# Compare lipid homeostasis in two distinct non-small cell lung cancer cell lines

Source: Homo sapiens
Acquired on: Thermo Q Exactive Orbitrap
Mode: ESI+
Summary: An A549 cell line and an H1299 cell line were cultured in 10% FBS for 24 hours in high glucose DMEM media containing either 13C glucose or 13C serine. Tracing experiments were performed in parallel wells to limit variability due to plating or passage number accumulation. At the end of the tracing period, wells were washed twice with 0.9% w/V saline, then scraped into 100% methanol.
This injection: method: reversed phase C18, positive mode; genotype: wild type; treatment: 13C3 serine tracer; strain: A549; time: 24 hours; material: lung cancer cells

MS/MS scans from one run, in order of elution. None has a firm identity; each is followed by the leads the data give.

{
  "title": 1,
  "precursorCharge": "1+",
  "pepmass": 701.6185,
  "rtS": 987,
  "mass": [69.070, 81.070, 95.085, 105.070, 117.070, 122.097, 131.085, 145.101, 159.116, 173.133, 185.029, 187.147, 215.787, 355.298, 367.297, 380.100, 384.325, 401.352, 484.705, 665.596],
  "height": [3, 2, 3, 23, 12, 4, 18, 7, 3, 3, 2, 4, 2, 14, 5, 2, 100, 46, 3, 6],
  "ann": ["", "", "", "C8H9+", "C9H9+", "C8H12N+", "C10H11+", "C11H13+", "", "", "", "C14H19+", "", "C25H39O+", "", "", "C26H42NO+", "C26H45N2O+", "", "C44H77N2O2+"]
}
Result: Tentative composition C44H81N2O4+. Class: Fatty Acyls.
Chance of each structure for C44H80N2O4 [M+H]+: CCCCCCC(O)CCCCCCCCCCC(=O)NCc1cccc(CNC(=O)CCCCCCCCCCC(O)CCCCCC)c1, p=0.47; other, p=0.53

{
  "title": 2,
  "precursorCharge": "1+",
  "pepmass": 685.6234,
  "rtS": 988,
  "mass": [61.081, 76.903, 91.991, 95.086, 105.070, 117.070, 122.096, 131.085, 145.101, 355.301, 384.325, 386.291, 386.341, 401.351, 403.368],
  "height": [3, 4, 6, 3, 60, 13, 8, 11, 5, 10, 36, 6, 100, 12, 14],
  "ann": ["", "", "", "", "C8H9+", "C9H9+", "C8H12N+", "C10H11+", "C11H13+", "", "C26H42NO+", "", "C26H44NO+", "C26H45N2O+", "C26H47N2O+"]
}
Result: Tentative composition C44H81N2O3+.
Chance of each structure for C44H80N2O3 [M+H]+: CCCCCCCCCCCCCCCCCC(=O)NCc1cccc(CNC(=O)CCCCCCCCCCC(O)CCCCCC)c1, p=0.15; CCCCCCCCCCCCCCCCCC(=O)NCc1ccc(CNC(=O)CCCCCCCCCCC(O)CCCCCC)cc1 (in silico), p=0.04; other, p=0.81

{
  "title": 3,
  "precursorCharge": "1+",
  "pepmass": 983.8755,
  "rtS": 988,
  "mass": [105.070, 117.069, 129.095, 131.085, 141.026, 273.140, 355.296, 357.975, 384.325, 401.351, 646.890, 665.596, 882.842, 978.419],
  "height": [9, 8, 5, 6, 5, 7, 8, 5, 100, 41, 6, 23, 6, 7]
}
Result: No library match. No formula scored well. Small ions: 131.085 C10H11+, 117.069 C9H9+, 105.070 C8H9+.

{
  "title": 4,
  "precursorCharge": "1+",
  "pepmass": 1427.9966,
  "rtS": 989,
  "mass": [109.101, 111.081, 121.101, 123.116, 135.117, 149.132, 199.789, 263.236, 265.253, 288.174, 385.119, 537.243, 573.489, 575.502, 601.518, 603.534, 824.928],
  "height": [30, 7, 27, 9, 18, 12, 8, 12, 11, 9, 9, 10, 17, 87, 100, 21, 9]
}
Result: Ion formula C79H145O17P2+; adduct and structure open. Some main peaks are unassigned, so the spectrum may be mixed.

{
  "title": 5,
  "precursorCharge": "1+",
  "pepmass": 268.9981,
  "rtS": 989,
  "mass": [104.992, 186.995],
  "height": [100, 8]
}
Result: Reads as salt cluster ion (C6H9O6Na4+).

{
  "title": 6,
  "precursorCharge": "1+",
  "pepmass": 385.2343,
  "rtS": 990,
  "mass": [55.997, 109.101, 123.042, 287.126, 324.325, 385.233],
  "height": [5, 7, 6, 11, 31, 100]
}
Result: Tentative composition C22H34NaO4+.

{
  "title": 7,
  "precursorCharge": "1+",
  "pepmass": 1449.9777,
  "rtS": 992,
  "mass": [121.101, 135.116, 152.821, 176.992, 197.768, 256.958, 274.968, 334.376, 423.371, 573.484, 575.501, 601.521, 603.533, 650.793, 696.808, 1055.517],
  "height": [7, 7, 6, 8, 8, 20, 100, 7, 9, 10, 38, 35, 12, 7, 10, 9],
  "ann": ["C9H13+", "C10H15+", "", "C3H7NaO5P+", "", "C3H8NaO8P2+", "C3H10NaO9P2+", "", "", "", "", "", "", "", "", "C51H86NaO17P2+"]
}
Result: Tentatively the lipid CL 70:5 (C79H144O17P2, [M+Na]+). This ion alone may not settle the call.

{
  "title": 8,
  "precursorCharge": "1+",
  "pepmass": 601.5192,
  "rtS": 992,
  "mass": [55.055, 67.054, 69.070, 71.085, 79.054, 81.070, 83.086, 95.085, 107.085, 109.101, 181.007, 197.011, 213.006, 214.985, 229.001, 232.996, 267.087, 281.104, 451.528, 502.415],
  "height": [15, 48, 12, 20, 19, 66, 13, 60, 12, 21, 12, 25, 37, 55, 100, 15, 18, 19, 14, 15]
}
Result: Ion formula C39H69O4+; adduct and structure open. A better scan would help confirm this.
